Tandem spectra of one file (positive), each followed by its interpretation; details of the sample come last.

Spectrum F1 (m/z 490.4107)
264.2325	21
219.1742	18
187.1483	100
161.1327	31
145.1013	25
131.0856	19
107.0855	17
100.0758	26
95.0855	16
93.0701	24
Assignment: Tentative composition C27H56NO6+. Another ion of the same compound would help confirm this. Confidence 0.56. It comes off at 674 s.
Assigned peaks: 264.2325 = C17H30NO+; 219.1742 = C15H23O+; 187.1483 = C14H19+; 161.1327 = C12H17+; 145.1013 = C11H13+; 131.0856 = C10H11+; 107.0855 = C8H11+; 100.0758 = C5H10NO+; 95.0855 = C7H11+; 93.0701 = C7H9+

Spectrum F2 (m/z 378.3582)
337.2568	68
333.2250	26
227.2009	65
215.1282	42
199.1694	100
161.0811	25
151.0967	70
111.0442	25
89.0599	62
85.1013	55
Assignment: C21H48NO4+; most likely C21H44O4 as [M+NH4]+. No structure assigned. This scan alone may not settle the call. Confidence 0.83. It comes off at 674 s.
Candidates for C21H44O4 [M+NH4]+, with the chance of each: 2-[2-(2-pentadecoxyethoxy)ethoxy]ethanol, CCCCCCCCCCCCCCCOCCOCCOCCO, p=0.43; not listed, p=0.57
Assigned peaks: 199.1694 = C12H23O2+; 151.0967 = C6H15O4+; 85.1013 = C6H13+

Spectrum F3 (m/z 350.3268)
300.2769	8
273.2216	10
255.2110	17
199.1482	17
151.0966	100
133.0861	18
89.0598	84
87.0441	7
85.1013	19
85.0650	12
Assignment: Tentatively 2-[2-(2-tridecoxyethoxy)ethoxy]ethanol, CCCCCCCCCCCCCOCCOCCOCCO or a related isomer (C19H40O4, [M+NH4]+). Class: Organooxygen compounds. Confidence 0.54. It comes off at 676 s.
Candidates for C19H40O4 [M+NH4]+, with the chance of each: 2-[2-(2-tridecoxyethoxy)ethoxy]ethanol, CCCCCCCCCCCCCOCCOCCOCCO, p=0.54; not listed, p=0.46
Assigned peaks: 151.0966 = C6H15O4+; 87.0441 = C4H7O2+; 85.1013 = C6H13+; 85.0650 = C5H9O+

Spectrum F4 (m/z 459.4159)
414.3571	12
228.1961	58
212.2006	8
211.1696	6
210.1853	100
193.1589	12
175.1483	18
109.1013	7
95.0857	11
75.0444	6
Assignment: Losses from the precursor: C2H7N to 414.3571. By mass alone: 109.1013 C8H13+, 95.0857 C7H11+, 75.0444 C3H7O2+. Candidate ion formulas, none certain: C26H55N2O4+ 0.39. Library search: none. It comes off at 676 s.

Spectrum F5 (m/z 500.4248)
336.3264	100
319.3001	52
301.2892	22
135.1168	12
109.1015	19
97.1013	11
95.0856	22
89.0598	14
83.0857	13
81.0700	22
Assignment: By mass alone: 135.1168 C10H15+, 109.1015 C8H13+, 97.1013 C7H13+, 95.0856 C7H11+, 89.0598 C4H9O2+, 83.0857 C6H11+, 81.0700 C6H9+. No confident formula. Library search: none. It comes off at 676 s.

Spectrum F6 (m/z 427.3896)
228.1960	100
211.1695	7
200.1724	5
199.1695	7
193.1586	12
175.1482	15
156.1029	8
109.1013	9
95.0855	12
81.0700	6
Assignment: Tentative composition C25H51N2O3+. Another ion of the same compound would help confirm this. Confidence 0.77. It comes off at 679 s.
Assigned peaks: 228.1960 = C13H26NO2+; 211.1695 = C13H23O2+; 199.1695 = C12H23O2+; 193.1586 = C13H21O+; 175.1482 = C13H19+; 156.1029 = C8H14NO2+; 109.1013 = C8H13+; 95.0855 = C7H11+; 81.0700 = C6H9+

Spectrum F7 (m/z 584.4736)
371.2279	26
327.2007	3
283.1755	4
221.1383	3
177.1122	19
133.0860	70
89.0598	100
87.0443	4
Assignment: Tentatively CCCCCCCCCCCCCCOCCOCCOCCOCCOCCOCCOCCOCCO or a related isomer (C30H62O9, [M+NH4]+). Class: Organooxygen compounds. Confidence 0.60. It comes off at 679 s.
Candidates for C30H62O9 [M+NH4]+, with the chance of each: CCCCCCCCCCCCCCOCCOCCOCCOCCOCCOCCOCCOCCO, p=0.60; not listed, p=0.40
Assigned peaks: 371.2279 = C16H35O9+; 177.1122 = C8H17O4+; 133.0860 = C6H13O3+; 89.0598 = C4H9O2+

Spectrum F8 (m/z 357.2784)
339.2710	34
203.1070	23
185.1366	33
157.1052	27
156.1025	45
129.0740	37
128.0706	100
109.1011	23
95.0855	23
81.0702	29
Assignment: By mass alone: 156.1025 C8H14NO2+, 128.0706 C6H10NO2+, 109.1011 C8H13+, 95.0855 C7H11+, 81.0702 C6H9+. No confident formula. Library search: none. It comes off at 680 s.

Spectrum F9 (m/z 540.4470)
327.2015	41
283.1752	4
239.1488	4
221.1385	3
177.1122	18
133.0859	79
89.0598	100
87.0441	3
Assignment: Tentatively CCCCCCCCCCCCCCOCCOCCOCCOCCOCCOCCOCCO or a related isomer (C28H58O8, [M+NH4]+). Class: Organooxygen compounds. Confidence 0.61. It comes off at 680 s.
Candidates for C28H58O8 [M+NH4]+, with the chance of each: CCCCCCCCCCCCCCOCCOCCOCCOCCOCCOCCOCCO, p=0.61; not listed, p=0.39
Assigned peaks: 327.2015 = C14H31O8+

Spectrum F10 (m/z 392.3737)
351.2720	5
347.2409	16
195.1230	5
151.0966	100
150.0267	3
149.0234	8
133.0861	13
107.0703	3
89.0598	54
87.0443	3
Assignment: C22H50NO4+; most likely C22H46O4 as [M+NH4]+. No structure assigned. Confidence 0.84. It comes off at 682 s.
Candidates for C22H46O4 [M+NH4]+, with the chance of each: 2-[2-(2-hexadecoxyethoxy)ethoxy]ethanol, CCCCCCCCCCCCCCCCOCCOCCOCCO, p=0.55; not listed, p=0.45
Assigned peaks: 151.0966 = C6H15O4+

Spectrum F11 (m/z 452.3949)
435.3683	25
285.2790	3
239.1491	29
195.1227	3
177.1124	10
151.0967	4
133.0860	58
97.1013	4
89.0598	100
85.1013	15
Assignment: [M+NH4]+ of C24H50O6; probably CCCCCCCCCCCCCCOCCOCCOCCOCCOCCO or a near isomer. Class: Organooxygen compounds. Confidence 0.73. It comes off at 687 s.
Candidates for C24H50O6 [M+NH4]+, with the chance of each: CCCCCCCCCCCCCCOCCOCCOCCOCCOCCO, p=0.73; not listed, p=0.27
Assigned peaks: 435.3683 = C24H51O6+ loss of NH3; 239.1491 = C10H23O6+; 151.0967 = C6H15O4+; 97.1013 = C7H13+; 85.1013 = C6H13+

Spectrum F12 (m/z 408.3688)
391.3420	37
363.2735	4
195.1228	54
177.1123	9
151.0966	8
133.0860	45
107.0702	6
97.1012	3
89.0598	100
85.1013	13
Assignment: Tentatively 2-[2-[2-(2-tetradecoxyethoxy)ethoxy]ethoxy]ethanol, CCCCCCCCCCCCCCOCCOCCOCCOCCO or a related isomer (C22H46O5, [M+NH4]+). Class: Organooxygen compounds. Confidence 0.69. It comes off at 688 s.
Candidates for C22H46O5 [M+NH4]+, with the chance of each: 2-[2-[2-(2-tetradecoxyethoxy)ethoxy]ethoxy]ethanol, CCCCCCCCCCCCCCOCCOCCOCCOCCO, p=0.69; not listed, p=0.31
Assigned peaks: 391.3420 = C22H47O5+ loss of NH3; 195.1228 = C8H19O5+; 151.0966 = C6H15O4+; 107.0702 = C4H11O3+; 85.1013 = C6H13+

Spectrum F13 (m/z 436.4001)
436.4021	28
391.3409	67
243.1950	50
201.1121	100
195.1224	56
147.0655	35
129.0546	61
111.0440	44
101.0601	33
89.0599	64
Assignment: Tentative composition C24H54NO5+. Confidence 0.89. It comes off at 688 s.
Assigned peaks: 436.4021 = C24H54NO5+ (precursor); 391.3409 = C22H47O5+ loss of C2H7N; 195.1224 = C8H19O5+; 147.0655 = C6H11O4+; 129.0546 = C6H9O3+; 111.0440 = C6H7O2+; 101.0601 = C5H9O2+

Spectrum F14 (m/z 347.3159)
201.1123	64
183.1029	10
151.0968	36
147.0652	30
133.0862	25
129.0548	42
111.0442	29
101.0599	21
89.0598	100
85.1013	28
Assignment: Tentative composition C20H43O4+. Confidence 0.75. It comes off at 688 s.
Candidates for C20H42O4 [M+H]+, with the chance of each: 2-[2-(2-tetradecoxyethoxy)ethoxy]ethanol, CCCCCCCCCCCCCCOCCOCCOCCO, p=0.27; not listed, p=0.73
Assigned peaks: 151.0968 = C6H15O4+; 101.0599 = C5H9O2+; 85.1013 = C6H13+

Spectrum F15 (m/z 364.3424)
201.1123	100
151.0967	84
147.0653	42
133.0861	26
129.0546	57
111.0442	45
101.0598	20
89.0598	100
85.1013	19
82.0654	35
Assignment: Tentative composition C20H46NO4+. Confidence 0.57. It comes off at 689 s.
Assigned peaks: 151.0967 = C6H15O4+; 101.0598 = C5H9O2+; 85.1013 = C6H13+

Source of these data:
Source given for the study: environmental samples
Mass spectrometer: Q Exactive
Study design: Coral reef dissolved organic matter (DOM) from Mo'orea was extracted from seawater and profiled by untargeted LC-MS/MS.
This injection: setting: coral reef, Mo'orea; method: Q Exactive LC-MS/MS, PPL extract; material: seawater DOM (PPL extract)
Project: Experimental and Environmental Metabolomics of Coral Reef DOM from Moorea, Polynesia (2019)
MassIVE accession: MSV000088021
